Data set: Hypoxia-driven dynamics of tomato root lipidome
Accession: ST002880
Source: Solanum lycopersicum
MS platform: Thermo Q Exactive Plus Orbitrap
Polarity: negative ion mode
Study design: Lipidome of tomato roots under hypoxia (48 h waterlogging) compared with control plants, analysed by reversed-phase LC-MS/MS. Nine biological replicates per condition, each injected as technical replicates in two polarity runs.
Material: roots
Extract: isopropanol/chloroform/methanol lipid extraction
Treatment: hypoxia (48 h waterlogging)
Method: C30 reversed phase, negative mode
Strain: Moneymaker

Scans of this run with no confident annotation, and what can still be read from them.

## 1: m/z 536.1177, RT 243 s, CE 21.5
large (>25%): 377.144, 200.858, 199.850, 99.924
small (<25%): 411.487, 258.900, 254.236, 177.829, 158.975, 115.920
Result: Reads as inorganic or metal-containing ion. Confidence 0.80.

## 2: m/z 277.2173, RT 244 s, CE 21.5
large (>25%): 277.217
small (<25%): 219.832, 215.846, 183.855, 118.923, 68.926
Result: Ion formula probably C18H29O2-.

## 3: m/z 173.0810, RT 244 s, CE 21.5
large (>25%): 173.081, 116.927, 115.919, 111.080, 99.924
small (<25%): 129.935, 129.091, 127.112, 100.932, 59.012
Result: Reads as inorganic or metal-containing ion. Confidence 0.80.

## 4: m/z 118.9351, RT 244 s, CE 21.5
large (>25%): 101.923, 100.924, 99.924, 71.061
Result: Reads as inorganic or metal-containing ion. This scan alone may not settle the call. Confidence 0.78. The spectrum may be mixed.

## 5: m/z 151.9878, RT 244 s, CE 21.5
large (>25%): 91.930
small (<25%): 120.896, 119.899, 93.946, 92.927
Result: Reads as inorganic or metal-containing ion. Confidence 0.80.

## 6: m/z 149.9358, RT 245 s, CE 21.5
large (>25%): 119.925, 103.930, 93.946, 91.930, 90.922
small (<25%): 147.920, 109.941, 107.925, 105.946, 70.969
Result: Reads as inorganic or metal-containing ion. Confidence 0.80.

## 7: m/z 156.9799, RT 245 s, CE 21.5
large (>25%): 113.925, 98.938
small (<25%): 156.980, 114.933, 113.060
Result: Reads as inorganic or metal-containing ion. Confidence 0.80.

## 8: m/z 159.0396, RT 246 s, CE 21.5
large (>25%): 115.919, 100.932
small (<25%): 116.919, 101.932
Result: Reads as inorganic or metal-containing ion. Confidence 0.80. The spectrum may be mixed.

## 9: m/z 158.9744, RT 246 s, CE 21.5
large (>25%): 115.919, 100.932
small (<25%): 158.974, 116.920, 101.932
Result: Reads as inorganic or metal-containing ion. Confidence 0.80.

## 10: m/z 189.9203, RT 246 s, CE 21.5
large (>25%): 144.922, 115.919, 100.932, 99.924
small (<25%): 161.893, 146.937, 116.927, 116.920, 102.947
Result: Reads as inorganic or metal-containing ion. Confidence 0.80.

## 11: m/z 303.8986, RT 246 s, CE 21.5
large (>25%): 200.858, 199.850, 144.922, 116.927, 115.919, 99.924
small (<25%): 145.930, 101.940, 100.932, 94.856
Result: Reads as inorganic or metal-containing ion. Confidence 0.80.

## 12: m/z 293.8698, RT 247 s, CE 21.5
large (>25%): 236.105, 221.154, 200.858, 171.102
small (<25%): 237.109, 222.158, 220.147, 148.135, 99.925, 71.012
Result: Reads as inorganic or metal-containing ion. This scan alone may not settle the call. Confidence 0.78. The spectrum may be mixed.

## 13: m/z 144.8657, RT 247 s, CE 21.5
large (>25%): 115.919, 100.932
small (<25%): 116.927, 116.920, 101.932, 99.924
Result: Reads as inorganic or metal-containing ion. Confidence 0.80. The spectrum may be mixed.

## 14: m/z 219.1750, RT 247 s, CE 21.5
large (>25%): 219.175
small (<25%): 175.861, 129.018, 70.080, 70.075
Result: Ion formula probably C15H23O-. This scan alone may not settle the call.

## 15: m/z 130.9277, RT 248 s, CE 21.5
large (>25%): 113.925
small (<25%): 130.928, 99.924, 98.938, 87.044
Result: Reads as inorganic or metal-containing ion. Confidence 0.80.

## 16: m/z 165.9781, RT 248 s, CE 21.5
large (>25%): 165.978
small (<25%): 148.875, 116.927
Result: Reads as inorganic or metal-containing ion. This scan alone may not settle the call. Confidence 0.78.

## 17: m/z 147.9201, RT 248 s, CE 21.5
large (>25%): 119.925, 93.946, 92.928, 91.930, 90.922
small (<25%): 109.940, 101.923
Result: Reads as inorganic or metal-containing ion. Confidence 0.80.

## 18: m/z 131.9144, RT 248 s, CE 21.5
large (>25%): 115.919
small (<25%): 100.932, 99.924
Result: Reads as inorganic or metal-containing ion. This scan alone may not settle the call. Confidence 0.78.

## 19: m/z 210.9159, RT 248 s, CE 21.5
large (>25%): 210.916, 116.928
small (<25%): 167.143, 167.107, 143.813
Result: Reads as inorganic or metal-containing ion. This scan alone may not settle the call. Confidence 0.78.

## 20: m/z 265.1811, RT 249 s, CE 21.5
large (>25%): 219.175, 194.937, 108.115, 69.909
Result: Ion formula C16H25O3-; adduct and structure open.

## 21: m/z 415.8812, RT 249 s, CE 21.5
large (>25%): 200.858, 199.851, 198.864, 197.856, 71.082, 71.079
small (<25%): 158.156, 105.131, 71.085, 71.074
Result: Reads as inorganic or metal-containing ion. Confidence 0.80.

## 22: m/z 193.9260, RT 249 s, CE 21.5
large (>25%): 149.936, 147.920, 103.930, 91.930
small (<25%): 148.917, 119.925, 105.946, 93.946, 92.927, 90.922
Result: Reads as inorganic or metal-containing ion. Confidence 0.80.

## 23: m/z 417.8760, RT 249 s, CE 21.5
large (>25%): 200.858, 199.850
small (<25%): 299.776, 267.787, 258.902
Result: Reads as inorganic or metal-containing ion. Confidence 0.80.

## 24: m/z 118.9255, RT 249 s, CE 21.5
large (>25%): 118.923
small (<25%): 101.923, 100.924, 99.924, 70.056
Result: Reads as inorganic or metal-containing ion. Confidence 0.80.

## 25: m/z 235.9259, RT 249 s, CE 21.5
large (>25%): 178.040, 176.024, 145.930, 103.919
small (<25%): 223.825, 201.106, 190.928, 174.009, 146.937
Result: Reads as inorganic or metal-containing ion. Confidence 0.80.

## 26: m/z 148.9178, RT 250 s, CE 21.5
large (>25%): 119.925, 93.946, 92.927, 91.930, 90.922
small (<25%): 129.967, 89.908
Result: Reads as inorganic or metal-containing ion. Confidence 0.80.

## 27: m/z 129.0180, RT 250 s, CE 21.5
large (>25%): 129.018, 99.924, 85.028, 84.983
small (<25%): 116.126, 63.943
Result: Reads as inorganic or metal-containing ion. Confidence 0.65. The spectrum may be mixed.

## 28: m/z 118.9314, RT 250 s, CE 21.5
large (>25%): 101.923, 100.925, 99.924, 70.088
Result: Reads as inorganic or metal-containing ion. Confidence 0.65. The spectrum may be mixed.

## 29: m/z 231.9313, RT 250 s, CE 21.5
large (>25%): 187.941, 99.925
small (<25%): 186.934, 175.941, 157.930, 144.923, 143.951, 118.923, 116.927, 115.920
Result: Reads as inorganic or metal-containing ion. Confidence 0.80.

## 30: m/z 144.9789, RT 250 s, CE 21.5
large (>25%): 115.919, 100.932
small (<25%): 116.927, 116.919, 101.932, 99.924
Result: Reads as inorganic or metal-containing ion. Confidence 0.80. The spectrum may be mixed.
